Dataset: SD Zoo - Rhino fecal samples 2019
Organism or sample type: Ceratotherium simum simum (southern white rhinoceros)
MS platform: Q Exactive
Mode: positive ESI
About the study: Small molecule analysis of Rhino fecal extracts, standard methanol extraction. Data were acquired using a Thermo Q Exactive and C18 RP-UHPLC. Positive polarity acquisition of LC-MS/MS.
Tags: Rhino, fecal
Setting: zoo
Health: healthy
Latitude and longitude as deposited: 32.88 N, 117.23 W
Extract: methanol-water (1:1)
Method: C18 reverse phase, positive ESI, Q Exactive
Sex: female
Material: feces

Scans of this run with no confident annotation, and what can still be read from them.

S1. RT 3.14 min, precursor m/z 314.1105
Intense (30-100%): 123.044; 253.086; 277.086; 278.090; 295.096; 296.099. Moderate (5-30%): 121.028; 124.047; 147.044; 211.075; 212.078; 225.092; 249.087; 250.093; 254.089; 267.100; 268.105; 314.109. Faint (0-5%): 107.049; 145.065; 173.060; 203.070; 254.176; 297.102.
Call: Precursor loses H2O to 296.099, 2 H2O to 278.090. By mass alone: 123.044 C7H7O2+.

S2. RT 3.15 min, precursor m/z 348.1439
Intense (30-100%): 277.086 [C18H13O3+ (loss of H9NO3)]; 295.096 [C18H15O4+ (loss of 2 H2O + NH3)]. Moderate (5-30%): 121.028 [C7H5O2+]; 204.062; 249.091 [C17H13O2+ (loss of CH9NO4)]; 253.085 [C16H13O3+ (loss of C2H9NO3)]; 267.102 [C17H15O3+ (loss of CH7NO3)]; 296.099; 311.102; 313.107 [C18H17O5+ (loss of H2O + NH3)]; 329.112; 330.118. Faint (0-5%): 211.076 [C14H11O2+ (loss of C4H11NO4)]; 283.105; 304.810; 326.081; 335.322.
Call: Ion C18H22NO6+, likely [M+NH4]+ of C18H18O6; structure open. Confidence 0.84.
Ranked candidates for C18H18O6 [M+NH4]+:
  O=C(O)CCc1ccc(O)c(-c2cc(CCC(=O)O)ccc2O)c1 (12%)
  something else (88%)

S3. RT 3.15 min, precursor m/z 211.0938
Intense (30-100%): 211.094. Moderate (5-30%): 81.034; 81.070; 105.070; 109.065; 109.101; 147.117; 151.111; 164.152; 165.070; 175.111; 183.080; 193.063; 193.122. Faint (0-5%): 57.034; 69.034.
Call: Ion formula probably C9H16NaO4+. This scan alone may not settle the call.
